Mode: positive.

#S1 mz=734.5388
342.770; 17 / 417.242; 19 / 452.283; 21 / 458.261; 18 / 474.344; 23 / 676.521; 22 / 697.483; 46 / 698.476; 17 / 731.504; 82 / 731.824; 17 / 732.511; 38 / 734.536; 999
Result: Best ion formula, uncertain: C44H73NNaO6+. A better scan would help confirm this. tR 598 s.

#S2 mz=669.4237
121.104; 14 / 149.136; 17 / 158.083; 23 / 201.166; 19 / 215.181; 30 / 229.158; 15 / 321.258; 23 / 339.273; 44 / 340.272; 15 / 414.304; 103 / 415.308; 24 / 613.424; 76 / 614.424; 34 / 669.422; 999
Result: Best ion formula, uncertain: C34H62NaO11+. This ion alone may not settle the call. tR 600 s.
Assigned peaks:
- 669.422 C34H62NaO11+ (precursor)
- 339.273 C24H35O+
- 201.166 C15H21+

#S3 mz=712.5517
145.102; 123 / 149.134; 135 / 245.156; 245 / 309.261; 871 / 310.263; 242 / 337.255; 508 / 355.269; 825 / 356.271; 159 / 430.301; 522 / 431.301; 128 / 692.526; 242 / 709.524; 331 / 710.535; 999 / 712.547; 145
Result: C44H74NO6+; most likely C44H73NO6 as [M+H]+. No structure assigned. tR 601 s.
Possible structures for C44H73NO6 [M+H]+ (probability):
- 0.16 CCCCCCCCC=CCCCCCCCC(=O)OC1CCC2(C)C(CCC3C2CC(=O)C2(C)C(C(C)CCC(=O)NCC(=O)O)CCC32)C1 (in silico)
- 0.84 something else
Assigned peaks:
- 430.301 C26H40NO4+
- 355.269 C24H35O2+
- 337.255 C24H33O+
- 309.261 C23H33+
- 245.156 C16H21O2+
- 149.134 C11H17+
- 145.102 C11H13+

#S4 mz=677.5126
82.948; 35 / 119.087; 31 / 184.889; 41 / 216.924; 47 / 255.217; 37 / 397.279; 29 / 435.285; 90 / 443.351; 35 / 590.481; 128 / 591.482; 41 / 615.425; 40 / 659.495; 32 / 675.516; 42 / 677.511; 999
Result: Composition C37H70N2NaO7+; not identified further. A better scan would help confirm this. tR 602 s.

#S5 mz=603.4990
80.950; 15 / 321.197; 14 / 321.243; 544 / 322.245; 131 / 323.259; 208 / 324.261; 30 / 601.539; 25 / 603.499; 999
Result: Best ion formula, uncertain: C36H68NaO5+. tR 610 s.
Possible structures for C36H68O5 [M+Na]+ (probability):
- 0.18 [(Z,12R)-12-hydroxyoctadec-9-enoyl] 12-hydroxyoctadecanoate, CCCCCCC(O)CC=CCCCCCCCC(=O)OC(=O)CCCCCCCCCCC(O)CCCCCC
- 0.09 12-(12-hydroxyoctadecanoyloxy)octadec-9-enoic acid, CCCCCCC(O)CCCCCCCCCCC(=O)OC(CC=CCCCCCCCC(=O)O)CCCCCC
- 0.73 something else

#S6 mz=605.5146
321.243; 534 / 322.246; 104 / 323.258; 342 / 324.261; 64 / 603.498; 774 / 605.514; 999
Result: Composition C36H70NaO5+; not identified further. This ion alone may not settle the call. tR 612 s.

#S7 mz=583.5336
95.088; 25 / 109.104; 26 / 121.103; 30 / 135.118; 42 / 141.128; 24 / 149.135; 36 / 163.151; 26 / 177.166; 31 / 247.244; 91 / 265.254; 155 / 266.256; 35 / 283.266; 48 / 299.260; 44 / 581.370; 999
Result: C36H71O5+; most likely C36H70O5 as [M+H]+. No structure assigned. Some main peaks are unassigned, so the spectrum may be mixed. tR 614 s.

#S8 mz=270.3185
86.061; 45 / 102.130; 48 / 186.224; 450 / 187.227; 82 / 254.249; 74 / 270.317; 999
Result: Best ion formula, uncertain: C18H40N+. Likely class: Organonitrogen compounds. tR 616 s.
Assigned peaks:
- 270.317 C18H40N+ (precursor)
- 186.224 C12H28N+
- 102.130 C6H16N+

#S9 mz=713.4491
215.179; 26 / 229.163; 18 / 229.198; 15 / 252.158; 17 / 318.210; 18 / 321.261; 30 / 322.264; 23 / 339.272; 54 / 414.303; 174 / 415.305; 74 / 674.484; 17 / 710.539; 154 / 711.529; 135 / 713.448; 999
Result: Best ion formula, uncertain: C36H66NaO12+. This ion alone may not settle the call. tR 616 s.
Assigned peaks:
- 713.448 C36H66NaO12+ (precursor)
- 229.198 C17H25+

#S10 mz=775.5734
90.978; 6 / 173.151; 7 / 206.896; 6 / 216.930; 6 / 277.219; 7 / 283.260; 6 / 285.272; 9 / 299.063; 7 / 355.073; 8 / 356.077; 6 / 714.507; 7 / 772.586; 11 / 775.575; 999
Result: Best ion formula, uncertain: C44H80NaO9+. This ion alone may not settle the call. tR 622 s.

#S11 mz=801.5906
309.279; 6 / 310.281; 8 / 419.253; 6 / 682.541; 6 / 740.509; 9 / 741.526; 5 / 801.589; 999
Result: Best ion formula, uncertain: C46H82NaO9+. This ion alone may not settle the call. tR 625 s.

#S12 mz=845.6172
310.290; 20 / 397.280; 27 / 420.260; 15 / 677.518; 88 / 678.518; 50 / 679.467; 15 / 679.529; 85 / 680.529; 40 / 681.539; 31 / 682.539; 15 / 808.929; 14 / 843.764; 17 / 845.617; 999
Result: Best ion formula, uncertain: C48H86NaO10+. This ion alone may not settle the call. tR 625 s.
Assigned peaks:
- 845.617 C48H86NaO10+ (precursor)
- 679.529 C42H72NaO5+

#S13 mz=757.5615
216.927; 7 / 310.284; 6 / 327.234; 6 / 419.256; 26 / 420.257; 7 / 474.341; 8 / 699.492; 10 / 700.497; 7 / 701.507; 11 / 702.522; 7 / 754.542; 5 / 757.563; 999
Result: Best ion formula, uncertain: C44H78NaO8+. This ion alone may not settle the call. tR 626 s.

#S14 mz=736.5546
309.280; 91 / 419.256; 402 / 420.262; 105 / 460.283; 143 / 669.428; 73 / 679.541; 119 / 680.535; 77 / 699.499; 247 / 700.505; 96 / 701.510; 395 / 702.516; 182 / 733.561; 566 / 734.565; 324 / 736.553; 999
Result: C44H75NNaO6+; most likely C44H75NO6 as [M+Na]+. No structure assigned. A better scan would help confirm this. tR 627 s.
Assigned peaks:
- 736.553 C44H75NNaO6+ (precursor)
- 679.541 C44H71O5+
- 419.256 C26H36NaO3+

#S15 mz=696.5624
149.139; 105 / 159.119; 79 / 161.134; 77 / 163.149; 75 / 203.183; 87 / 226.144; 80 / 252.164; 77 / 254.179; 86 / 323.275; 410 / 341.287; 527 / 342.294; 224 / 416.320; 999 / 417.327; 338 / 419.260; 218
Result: Best ion formula, uncertain: C44H74NO5+. A better scan would help confirm this. tR 629 s.
Possible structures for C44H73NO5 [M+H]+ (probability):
- 0.15 CCCCCC=CCC=CCCCCCCCC(=O)OC1CCC2(C)C(CCC3C2CCC2(C)C(C(C)CCC(=O)NCC(=O)O)CCC32)C1
- 0.85 something else
Assigned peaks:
- 416.320 C26H42NO3+
- 341.287 C24H37O+
- 323.275 C24H35+
- 254.179 C14H24NO3+
- 252.164 C14H22NO3+
- 226.144 C12H20NO3+
- 203.183 C15H23+
- 163.149 C12H19+
- 161.134 C12H17+
- 159.119 C12H15+

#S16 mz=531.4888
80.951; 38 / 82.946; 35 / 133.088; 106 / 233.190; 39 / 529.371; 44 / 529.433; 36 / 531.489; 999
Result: Composition C32H64N2NaO2+; not identified further. This ion alone may not settle the call. tR 630 s.

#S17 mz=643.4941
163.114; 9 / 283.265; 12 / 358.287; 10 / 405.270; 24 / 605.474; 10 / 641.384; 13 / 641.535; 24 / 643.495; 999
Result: Best ion formula, uncertain: C38H68NaO6+. A better scan would help confirm this. tR 633 s.
Assigned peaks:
- 643.495 C38H68NaO6+ (precursor)
- 405.270 C24H37O5+
- 283.265 C18H35O2+
- 163.114 C11H15O+

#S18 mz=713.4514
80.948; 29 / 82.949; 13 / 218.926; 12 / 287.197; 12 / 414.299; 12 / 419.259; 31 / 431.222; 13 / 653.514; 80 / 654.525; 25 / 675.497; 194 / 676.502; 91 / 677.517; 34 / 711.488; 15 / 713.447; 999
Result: Best ion formula, uncertain: C37H62N4NaO8+. A better scan would help confirm this. tR 648 s.

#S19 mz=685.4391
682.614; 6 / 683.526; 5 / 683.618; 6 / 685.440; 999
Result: Composition C42H63NaO4P+; not identified further. This ion alone may not settle the call. tR 651 s.

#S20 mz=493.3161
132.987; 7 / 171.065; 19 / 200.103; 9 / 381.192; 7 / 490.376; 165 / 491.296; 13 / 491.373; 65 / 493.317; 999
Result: Composition C26H46NaO7+; not identified further. This ion alone may not settle the call. tR 655 s.

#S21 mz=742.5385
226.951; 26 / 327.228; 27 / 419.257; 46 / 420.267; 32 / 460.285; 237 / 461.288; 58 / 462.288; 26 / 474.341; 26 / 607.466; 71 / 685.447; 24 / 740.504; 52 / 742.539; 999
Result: Best ion formula, uncertain: C46H73NNaO5+. This ion alone may not settle the call. tR 658 s.

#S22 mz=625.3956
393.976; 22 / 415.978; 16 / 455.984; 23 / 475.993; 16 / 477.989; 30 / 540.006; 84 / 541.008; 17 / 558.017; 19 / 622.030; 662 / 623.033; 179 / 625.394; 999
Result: Best ion formula, uncertain: C32H58NaO10+. This ion alone may not settle the call. tR 681 s.

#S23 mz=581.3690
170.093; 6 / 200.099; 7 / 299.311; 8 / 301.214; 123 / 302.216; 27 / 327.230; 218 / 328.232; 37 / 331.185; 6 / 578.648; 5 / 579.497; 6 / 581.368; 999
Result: C30H54NaO9+; most likely C30H54O9 as [M+Na]+. No structure assigned. This ion alone may not settle the call. tR 683 s.
Assigned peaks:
- 581.368 C30H54NaO9+ (precursor)
- 327.230 C20H32NaO2+
- 301.214 C18H30NaO2+

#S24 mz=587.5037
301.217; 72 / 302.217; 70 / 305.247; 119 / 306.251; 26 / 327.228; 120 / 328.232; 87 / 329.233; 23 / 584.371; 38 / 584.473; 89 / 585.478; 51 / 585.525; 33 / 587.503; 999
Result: Best ion formula, uncertain: C36H68NaO4+. tR 684 s.

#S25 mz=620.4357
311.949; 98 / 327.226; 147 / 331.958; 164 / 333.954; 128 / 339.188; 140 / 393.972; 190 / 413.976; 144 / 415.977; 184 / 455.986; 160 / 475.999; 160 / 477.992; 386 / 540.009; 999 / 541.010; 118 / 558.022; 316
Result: Composition C32H62NO10+; not identified further. A better scan would help confirm this. Some main peaks are unassigned, so the spectrum may be mixed. tR 689 s.

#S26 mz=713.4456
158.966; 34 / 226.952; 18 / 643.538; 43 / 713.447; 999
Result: Composition C36H66NaO12+; not identified further. This ion alone may not settle the call. tR 695 s.

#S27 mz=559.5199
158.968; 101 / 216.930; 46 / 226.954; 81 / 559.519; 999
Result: Likely inorganic or metal-containing ion. A better scan would help confirm this. tR 717 s.

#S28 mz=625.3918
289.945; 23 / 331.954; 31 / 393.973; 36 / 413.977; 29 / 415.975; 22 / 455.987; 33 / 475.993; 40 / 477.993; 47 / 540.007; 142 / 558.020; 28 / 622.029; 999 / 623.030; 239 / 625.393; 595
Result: Composition C32H58NaO10+; not identified further. This ion alone may not settle the call. Some main peaks are unassigned, so the spectrum may be mixed. tR 725 s.

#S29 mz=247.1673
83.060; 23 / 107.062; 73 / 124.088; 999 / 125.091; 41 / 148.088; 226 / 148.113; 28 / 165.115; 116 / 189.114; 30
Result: Best ion formula, uncertain: C12H19N6+. tR 728 s.
Assigned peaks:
- 165.115 C8H13N4+
- 148.088 C8H10N3+
- 124.088 C6H10N3+
- 107.062 C6H7N2+

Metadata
Source: Homo sapiens
Mass spectrometer: maXis
Preparation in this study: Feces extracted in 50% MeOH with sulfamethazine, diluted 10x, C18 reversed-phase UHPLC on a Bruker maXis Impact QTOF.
Run details: extract: 50% methanol; clinical group: HIV infection with opioid and methamphetamine addiction; method: C18 RP-UHPLC, Bruker maXis Impact; material: feces; treatment: with buffer
Title: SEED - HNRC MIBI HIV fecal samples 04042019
